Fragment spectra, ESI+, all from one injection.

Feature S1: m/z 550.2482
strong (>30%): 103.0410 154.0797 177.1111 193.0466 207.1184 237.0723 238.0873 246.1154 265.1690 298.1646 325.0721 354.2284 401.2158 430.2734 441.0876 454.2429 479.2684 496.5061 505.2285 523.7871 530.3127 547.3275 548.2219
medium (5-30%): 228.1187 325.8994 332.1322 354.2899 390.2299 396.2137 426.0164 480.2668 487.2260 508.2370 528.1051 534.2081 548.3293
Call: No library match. No confident formula. Precursor loses C2H2O to 508.2370, CH3NO to 505.2285. tR 211 s.

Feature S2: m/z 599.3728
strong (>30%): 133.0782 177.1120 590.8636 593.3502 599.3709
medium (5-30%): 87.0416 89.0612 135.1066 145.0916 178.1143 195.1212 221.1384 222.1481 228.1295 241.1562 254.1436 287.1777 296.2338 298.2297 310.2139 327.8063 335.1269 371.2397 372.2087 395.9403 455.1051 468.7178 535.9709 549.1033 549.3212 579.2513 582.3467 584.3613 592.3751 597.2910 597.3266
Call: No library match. No confident formula. Precursor loses NH3 to 582.3467. Low-mass fragments fit 89.0612 C4H9O2+. Possible markers: 89.0612 (polyethylene glycol unit). tR 215 s.

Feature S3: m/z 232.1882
strong (>30%): 106.0870 [C4H12NO2+ (C8H14O lost)] 232.1893 [C12H26NO3+ (precursor)]
medium (5-30%): 88.0757 [C4H10NO+ (C8H16O2 lost)] 171.1364 [C10H19O2+ (C2H7NO lost)]
weak (<5%): 107.0941 127.1095 171.1700 172.1378 204.0078 205.1587 214.1787 [C12H24NO2+ (H2O lost)] 217.1042
Call: Likely formula C12H25NO3 ([M+H]+, ion C12H26NO3+). Confidence 0.86. tR 222 s.
Chance of each structure for C12H25NO3 [M+H]+: N,N-bis(2-hydroxyethyl)octanamide, CCCCCCCC(=O)N(CCO)CCO: 27%; something else: 73%

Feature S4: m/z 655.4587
strong (>30%): 339.2261
medium (5-30%): 215.1818 267.1702 282.2285 303.1270 317.2341 329.0995 340.2236 371.2199 [C18H31N2O6+] 389.1898 392.1867 393.1452 400.1545 402.2491 406.7637 411.0966 416.4258 430.2671 453.1501 464.2936 467.1088 506.2349 512.9559 528.1505 531.6950 551.0465 557.9955 561.1193 573.1916 591.0849 616.2981 641.3515 653.3376 653.4141
weak (<5%): 320.1323 361.2120 [C15H29N4O6+]
Call: [2M+Na]+ of C16H32N2O4, probably 2-[2-(decanoylamino)ethyl-(2-hydroxyethyl)amino]acetic acid, CCCCCCCCCC(=O)NCCN(CCO)CC(=O)O. Likely class: Carboxylic acids and derivatives. Another ion of the same compound would help confirm this. Confidence 0.72. tR 236 s.

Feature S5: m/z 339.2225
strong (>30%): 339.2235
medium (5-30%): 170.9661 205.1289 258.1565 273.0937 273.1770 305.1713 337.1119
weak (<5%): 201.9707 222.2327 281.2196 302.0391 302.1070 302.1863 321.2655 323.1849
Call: Best ion formula, uncertain: C16H32N2NaO4+. Another ion of the same compound would help confirm this. tR 236 s.

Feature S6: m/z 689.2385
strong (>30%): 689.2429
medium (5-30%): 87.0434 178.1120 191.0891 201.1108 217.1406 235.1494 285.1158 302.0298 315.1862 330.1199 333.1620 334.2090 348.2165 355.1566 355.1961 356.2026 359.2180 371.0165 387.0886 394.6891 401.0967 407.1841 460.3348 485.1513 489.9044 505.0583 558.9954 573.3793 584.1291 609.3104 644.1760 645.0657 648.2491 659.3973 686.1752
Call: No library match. No confident formula. Precursor loses C2H7N to 644.1760. Low-mass fragments fit 87.0434 C4H7O2+. tR 265 s.

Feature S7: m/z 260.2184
strong (>30%): 106.0860 [C4H12NO2+ (C10H18O lost)] 260.2206 [C14H30NO3+ (precursor)]
medium (5-30%): 88.0770 [C4H10NO+ (C10H20O2 lost)] 199.1668 [C12H23O2+ (C2H7NO lost)]
weak (<5%): 89.0783 107.0882 200.1734 242.2071
Call: [M+H]+ of C14H29NO3, probably N,N-bis(2-hydroxyethyl)decanamide, CCCCCCCCCC(=O)N(CCO)CCO. Likely class: Fatty Acyls. Confidence 0.77. tR 270 s.
Chance of each structure for C14H29NO3 [M+H]+: N,N-bis(2-hydroxyethyl)decanamide, CCCCCCCCCC(=O)N(CCO)CCO: 77%; something else: 23%

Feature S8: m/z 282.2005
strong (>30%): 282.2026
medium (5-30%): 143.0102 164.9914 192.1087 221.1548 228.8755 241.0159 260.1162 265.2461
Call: Ion formula C14H29NNaO3+; adduct and structure open. Another ion of the same compound would help confirm this. tR 271 s.

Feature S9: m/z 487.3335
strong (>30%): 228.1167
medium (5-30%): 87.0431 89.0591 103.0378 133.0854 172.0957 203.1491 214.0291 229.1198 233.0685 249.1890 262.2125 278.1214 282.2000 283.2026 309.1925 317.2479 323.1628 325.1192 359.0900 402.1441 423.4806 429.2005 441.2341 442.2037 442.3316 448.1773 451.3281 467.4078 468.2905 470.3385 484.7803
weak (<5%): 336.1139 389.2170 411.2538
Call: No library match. No confident formula. Low-mass fragments fit 103.0378 C4H7O3+, 89.0591 C4H9O2+, 87.0431 C4H7O2+. Possible markers: 89.0591 (polyethylene glycol unit). tR 271 s.

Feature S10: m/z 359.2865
strong (>30%): 226.2152 [C14H28NO+ (C5H11NO3 lost)]
medium (5-30%): 185.0912 [C8H13N2O3+ (C11H26O lost)] 227.2188 357.2879 359.2885 [C19H39N2O4+ (precursor)]
weak (<5%): 186.0969 203.1015 [C8H15N2O4+ (C11H24 lost)]
Call: Best ion formula, uncertain: C19H39N2O4+. Confidence 0.73. tR 274 s.
Chance of each structure for C19H38N2O4 [M+H]+: CCCCCCCCCCCC(=O)NCCN(CCO)C(C)C(=O)O: 14%; CCCCCCCCCCCC(=O)NCCN(CCO)CCC(=O)O: 11%; something else: 75%

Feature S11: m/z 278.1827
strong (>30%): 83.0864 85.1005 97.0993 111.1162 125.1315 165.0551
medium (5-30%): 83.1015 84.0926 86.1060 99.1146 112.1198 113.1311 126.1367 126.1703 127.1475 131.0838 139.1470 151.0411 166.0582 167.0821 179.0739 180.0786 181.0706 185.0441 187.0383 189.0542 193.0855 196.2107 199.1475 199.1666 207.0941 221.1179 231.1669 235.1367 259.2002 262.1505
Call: Best ion formula, uncertain: C17H25O3+. What was isolated is the M+1 isotope of that ion. Confidence 0.87. tR 292 s.

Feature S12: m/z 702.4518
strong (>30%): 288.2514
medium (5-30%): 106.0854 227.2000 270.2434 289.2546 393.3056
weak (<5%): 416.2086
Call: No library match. Candidate ion formulas, none certain: C47H60NO4+ 0.15. Low-mass fragments fit 106.0854 C4H12NO2+. tR 315 s.

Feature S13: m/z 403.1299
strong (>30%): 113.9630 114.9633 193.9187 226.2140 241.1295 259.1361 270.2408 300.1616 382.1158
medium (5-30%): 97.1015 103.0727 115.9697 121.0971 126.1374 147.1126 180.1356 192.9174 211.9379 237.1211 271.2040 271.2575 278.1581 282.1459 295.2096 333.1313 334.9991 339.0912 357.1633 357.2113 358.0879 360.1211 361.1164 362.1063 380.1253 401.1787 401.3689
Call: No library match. No confident formula. Precursor loses C2H2O to 361.1164, HNCO to 360.1211. Low-mass fragments fit 97.1015 C7H13+. tR 318 s.

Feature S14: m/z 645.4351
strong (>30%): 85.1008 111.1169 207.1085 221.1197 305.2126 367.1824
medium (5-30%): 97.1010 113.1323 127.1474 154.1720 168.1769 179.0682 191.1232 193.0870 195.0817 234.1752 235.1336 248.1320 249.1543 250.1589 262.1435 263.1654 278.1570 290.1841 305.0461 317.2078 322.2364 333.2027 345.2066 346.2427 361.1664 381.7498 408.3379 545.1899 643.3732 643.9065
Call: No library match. No confident formula. Low-mass fragments fit 127.1474 C9H19+, 113.1323 C8H17+, 111.1169 C8H15+, 97.1010 C7H13+, 85.1008 C6H13+. tR 332 s.

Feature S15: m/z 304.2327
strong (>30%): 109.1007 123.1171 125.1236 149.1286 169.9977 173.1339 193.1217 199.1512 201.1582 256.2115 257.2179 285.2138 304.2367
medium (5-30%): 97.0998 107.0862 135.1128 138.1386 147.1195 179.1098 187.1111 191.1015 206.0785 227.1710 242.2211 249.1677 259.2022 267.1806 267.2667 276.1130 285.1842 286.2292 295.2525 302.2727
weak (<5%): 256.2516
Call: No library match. No confident formula. Low-mass fragments fit 97.0998 C7H13+. tR 336 s.

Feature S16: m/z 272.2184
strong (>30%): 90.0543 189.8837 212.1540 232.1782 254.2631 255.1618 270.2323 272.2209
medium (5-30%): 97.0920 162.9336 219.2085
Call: Best ion formula, uncertain: C15H30NO3+. A better scan would help confirm this. tR 340 s.

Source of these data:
Source: Homo sapiens
Instrument: maXis
Preparation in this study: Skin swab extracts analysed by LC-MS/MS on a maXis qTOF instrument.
This injection: material: skin swab extract
Title: skin swabs
